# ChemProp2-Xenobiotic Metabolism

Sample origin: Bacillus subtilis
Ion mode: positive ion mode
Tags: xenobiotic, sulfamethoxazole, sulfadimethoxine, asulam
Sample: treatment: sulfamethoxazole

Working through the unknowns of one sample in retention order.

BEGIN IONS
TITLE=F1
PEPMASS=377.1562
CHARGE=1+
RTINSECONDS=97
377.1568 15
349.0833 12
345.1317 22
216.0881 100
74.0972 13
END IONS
Likely COC(=O)NC(CCc1c(C)nc2n(C)c3nc[nH]c3c(=O)n12)C(=O)OC (C16H20N6O5, [M+H]+).
Structure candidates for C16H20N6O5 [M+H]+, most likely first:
  COC(=O)NC(CCc1c(C)nc2n(C)c3nc[nH]c3c(=O)n12)C(=O)OC (72%)
  something else (28%)
Peak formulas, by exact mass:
  m/z 74.0972 C4H12N+
  m/z 345.1317 C15H17N6O4+
  m/z 377.1568 precursor

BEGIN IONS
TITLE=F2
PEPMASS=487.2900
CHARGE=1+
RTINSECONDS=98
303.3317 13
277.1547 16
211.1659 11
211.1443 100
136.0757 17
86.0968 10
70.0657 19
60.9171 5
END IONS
Low-mass fragments fit 136.0757 C8H10NO+, 86.0968 C5H12N+, 70.0657 C4H8N+. Possible markers: 136.0757 (tyrosine immonium), 70.0657 (proline immonium).

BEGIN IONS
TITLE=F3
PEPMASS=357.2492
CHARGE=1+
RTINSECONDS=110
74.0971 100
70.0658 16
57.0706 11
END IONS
Low-mass fragments fit 74.0971 C4H12N+, 70.0658 C4H8N+. Possible markers: 70.0658 (proline immonium).

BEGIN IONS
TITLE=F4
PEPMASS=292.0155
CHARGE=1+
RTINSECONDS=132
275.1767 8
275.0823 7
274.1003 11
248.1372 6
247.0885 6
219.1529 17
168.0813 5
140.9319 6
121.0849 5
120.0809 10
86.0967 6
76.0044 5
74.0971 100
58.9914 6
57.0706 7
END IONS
Ion formula probably C10H11KN3O3S+. Another ion of the same compound would help confirm this. Much of the strong signal is not assigned to this ion.

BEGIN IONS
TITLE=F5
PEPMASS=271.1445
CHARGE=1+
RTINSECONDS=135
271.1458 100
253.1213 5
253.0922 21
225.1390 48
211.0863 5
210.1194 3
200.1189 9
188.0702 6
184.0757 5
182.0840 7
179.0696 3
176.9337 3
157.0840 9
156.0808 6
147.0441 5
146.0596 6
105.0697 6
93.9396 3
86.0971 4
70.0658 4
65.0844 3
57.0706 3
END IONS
Ion formula C16H19N2O2+; adduct and structure open. A better scan would help confirm this.
Peak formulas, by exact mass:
  m/z 57.0706 C4H9+
  m/z 70.0658 C4H8N+
  m/z 86.0971 C5H12N+
  m/z 105.0697 C8H9+
  m/z 146.0596 C9H8NO+
  m/z 147.0441 C9H7O2+
  m/z 156.0808 C11H10N+
  m/z 182.0840 C12H10N2+•
  m/z 184.0757 C12H10NO+
  m/z 188.0702 C11H10NO2+
  m/z 211.0863 C13H11N2O+
  m/z 225.1390 C15H17N2+
  m/z 271.1458 precursor

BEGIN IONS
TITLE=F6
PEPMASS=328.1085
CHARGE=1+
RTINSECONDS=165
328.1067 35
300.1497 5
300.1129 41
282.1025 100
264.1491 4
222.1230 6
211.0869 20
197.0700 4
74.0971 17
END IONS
Ion formula probably C20H14N3O2+.
Structure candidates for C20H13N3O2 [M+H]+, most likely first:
  1-(1H-indol-3-yl)-9H-pyrido[3,4-b]indole-3-carboxylic acid, O=C(O)c1cc2c([nH]c3ccccc32)c(-c2c[nH]c3ccccc23)n1 (21%)
  Bisindolylmaleimide, O=C1N=C(O)C(c2c[nH]c3ccccc23)=C1c1c[nH]c2ccccc12 (9%)
  something else (70%)
Peak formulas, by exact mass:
  m/z 282.1025 C19H12N3+
  m/z 300.1129 C19H14N3O+
  m/z 328.1067 precursor

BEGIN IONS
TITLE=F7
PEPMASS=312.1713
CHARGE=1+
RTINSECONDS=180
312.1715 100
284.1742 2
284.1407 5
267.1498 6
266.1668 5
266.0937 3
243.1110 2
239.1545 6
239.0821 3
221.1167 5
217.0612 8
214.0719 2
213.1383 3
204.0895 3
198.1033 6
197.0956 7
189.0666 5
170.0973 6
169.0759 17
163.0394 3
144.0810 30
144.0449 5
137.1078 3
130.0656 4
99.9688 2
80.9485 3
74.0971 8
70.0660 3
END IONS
Ion formula C18H22N3O2+; adduct and structure open. A better scan would help confirm this.
Peak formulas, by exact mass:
  m/z 70.0660 C4H8N+
  m/z 74.0971 C4H12N+
  m/z 130.0656 C9H8N+
  m/z 137.1078 C8H13N2+
  m/z 144.0449 C9H6NO+
  m/z 144.0810 C10H10N+
  m/z 169.0759 C11H9N2+
  m/z 170.0973 C12H12N+
  m/z 189.0666 C10H9N2O2+
  m/z 198.1033 C12H12N3+
  m/z 204.0895 C11H12N2O2+•
  m/z 213.1383 C14H17N2+
  m/z 221.1167 C11H15N3O2+•
  m/z 239.0821 C14H11N2O2+
  m/z 239.1545 C16H19N2+
  m/z 266.1668 C17H20N3+
  m/z 267.1498 C17H19N2O+
  m/z 284.1407 C16H18N3O2+
  m/z 312.1715 precursor

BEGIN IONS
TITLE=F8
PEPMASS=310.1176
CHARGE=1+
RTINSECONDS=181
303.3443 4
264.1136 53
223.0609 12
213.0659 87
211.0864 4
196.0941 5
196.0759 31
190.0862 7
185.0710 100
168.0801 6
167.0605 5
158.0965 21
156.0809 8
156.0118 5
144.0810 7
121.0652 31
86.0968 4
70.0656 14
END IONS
Precursor loses CH2O2 to 264.1136. Low-mass fragments fit 158.0965 C11H12N+, 156.0809 C11H10N+, 144.0810 C10H10N+, 121.0652 C8H9O+, 70.0656 C4H8N+.

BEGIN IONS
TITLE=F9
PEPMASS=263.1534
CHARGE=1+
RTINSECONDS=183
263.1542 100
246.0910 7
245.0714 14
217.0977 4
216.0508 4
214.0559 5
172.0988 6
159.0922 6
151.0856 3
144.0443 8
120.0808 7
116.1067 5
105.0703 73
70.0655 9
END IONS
Ion formula probably C18H19N2+.
Peak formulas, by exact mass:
  m/z 70.0655 C4H8N+
  m/z 105.0703 C8H9+
  m/z 120.0808 C8H10N+
  m/z 159.0922 C10H11N2+
  m/z 263.1542 precursor

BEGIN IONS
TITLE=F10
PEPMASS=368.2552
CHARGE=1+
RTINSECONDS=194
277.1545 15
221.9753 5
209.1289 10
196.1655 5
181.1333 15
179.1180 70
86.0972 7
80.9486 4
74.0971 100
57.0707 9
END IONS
Candidate ion formulas, none certain: C19H34N3O4+, score 0.14. Low-mass fragments fit 74.0971 C4H12N+.

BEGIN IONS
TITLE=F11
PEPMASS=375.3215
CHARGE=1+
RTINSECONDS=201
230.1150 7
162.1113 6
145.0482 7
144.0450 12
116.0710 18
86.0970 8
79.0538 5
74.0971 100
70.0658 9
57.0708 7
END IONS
Ion formula probably C20H43N2O4+.
Peak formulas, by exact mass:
  m/z 57.0708 C4H9+
  m/z 70.0658 C4H8N+
  m/z 74.0971 C4H12N+
  m/z 79.0538 C6H7+
  m/z 86.0970 C5H12N+
  m/z 116.0710 C5H10NO2+

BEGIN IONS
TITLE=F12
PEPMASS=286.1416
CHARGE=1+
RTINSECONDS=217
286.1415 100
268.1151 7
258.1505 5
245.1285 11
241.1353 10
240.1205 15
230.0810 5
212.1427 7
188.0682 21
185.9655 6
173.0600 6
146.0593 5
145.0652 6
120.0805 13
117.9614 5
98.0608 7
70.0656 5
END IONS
C15H21NNaO3+; most likely C15H21NO3 as [M+Na]+. No structure assigned.

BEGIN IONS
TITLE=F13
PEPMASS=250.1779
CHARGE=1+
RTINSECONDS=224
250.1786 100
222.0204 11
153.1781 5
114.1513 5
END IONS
Ion formula C13H25NNaO2+; adduct and structure open. Another ion of the same compound would help confirm this.

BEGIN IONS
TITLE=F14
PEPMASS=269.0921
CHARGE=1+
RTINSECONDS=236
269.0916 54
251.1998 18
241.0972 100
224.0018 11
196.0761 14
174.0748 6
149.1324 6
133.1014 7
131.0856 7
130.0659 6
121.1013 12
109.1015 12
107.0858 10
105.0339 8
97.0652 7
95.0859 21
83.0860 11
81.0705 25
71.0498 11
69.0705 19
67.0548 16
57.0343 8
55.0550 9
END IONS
Ion formula probably C15H13N2O3+.
Peak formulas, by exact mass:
  m/z 55.0550 C4H7+
  m/z 57.0343 C3H5O+
  m/z 67.0548 C5H7+
  m/z 71.0498 C4H7O+
  m/z 105.0339 C7H5O+
  m/z 130.0659 C9H8N+
  m/z 196.0761 C13H10NO+
  m/z 241.0972 C14H13N2O2+
  m/z 269.0916 precursor

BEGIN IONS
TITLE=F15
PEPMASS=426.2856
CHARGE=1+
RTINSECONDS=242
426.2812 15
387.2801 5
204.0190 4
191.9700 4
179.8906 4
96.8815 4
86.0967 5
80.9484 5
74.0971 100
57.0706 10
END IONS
Ion formula probably C23H40NO6+.
Peak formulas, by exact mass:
  m/z 57.0706 C4H9+
  m/z 74.0971 C4H12N+
  m/z 86.0967 C5H12N+
  m/z 426.2812 precursor
